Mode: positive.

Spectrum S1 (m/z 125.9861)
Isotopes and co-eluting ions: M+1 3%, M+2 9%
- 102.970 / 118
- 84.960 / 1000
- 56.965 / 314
Likely inorganic or metal-containing ion. (p = 0.65). Eluted at 10.2 min. CE 60.

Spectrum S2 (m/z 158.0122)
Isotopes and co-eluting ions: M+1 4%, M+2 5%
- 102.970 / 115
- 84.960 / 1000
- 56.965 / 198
Likely inorganic or metal-containing ion. (p = 0.80). Eluted at 10.2 min. CE 60.

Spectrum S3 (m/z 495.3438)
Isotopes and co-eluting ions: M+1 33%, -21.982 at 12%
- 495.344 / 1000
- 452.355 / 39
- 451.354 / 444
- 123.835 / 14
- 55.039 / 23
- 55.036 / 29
Losses from the precursor: CO2 to 451.354. Tentatively Hederagenin, CC1(C)CCC2(C(=O)O)CCC3(C)C(=CCC4C5(C)CCC(O)C(C)(CO)C5CCC43C)C2C1 or a related isomer (C30H48O4, [M+Na]+). (p = 0.55). Eluted at 10.2 min. CE 60.
Structure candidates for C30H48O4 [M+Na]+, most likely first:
Hederagenin, CC1(C)CCC2(C(=O)O)CCC3(C)C(=CCC4C5(C)CCC(O)C(C)(CO)C5CCC43C)C2C1, p=23%
Echinocystic acid, CC1(C)CCC2(C(=O)O)C(O)CC3(C)C(=CCC4C5(C)CCC(O)C(C)(C)C5CCC43C)C2C1, p=5%
Pomolic acid, CC1CCC2(C(=O)O)CCC3(C)C(=CCC4C5(C)CCC(O)C(C)(C)C5CCC43C)C2C1(C)O, p=5%
CC1(C)CCC2(C)CCC3(C(=O)O)C(=CCC4C5(C)CCC(O)C(C)(C)C5C(O)CC43C)C2C1, p=4%
not listed, p=63%

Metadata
Mass spectrometer: Thermo Q Exactive Orbitrap
Study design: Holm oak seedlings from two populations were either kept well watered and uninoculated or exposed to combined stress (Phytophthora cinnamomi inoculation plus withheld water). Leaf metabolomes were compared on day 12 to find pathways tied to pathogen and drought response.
Method: positive mode
Run type: pooled QC
Sample metadata: chromatography: Reversed phase; ACQUITY UPLC BEH C18 (100 x 2.1mm,1.7um); material: Plant
Dataset: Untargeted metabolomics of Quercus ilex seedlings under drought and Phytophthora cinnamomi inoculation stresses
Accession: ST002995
